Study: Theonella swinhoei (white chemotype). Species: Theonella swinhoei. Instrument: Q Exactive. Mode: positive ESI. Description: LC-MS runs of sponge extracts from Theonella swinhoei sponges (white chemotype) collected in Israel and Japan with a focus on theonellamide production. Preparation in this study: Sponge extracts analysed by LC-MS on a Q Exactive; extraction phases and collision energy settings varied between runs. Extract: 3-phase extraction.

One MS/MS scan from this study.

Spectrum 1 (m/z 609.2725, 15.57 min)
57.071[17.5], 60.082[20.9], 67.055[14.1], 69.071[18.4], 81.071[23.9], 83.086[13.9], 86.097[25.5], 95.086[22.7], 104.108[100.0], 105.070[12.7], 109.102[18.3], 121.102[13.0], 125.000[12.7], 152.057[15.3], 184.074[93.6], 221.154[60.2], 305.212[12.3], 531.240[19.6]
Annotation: Low-mass fragments fit 109.102 C8H13+, 105.070 C8H9+, 104.108 C5H14NO+, 95.086 C7H11+, 86.097 C5H12N+, 83.086 C6H11+, 81.071 C6H9+, 69.071 C5H9+, 67.055 C5H7+, 60.082 C3H10N+.
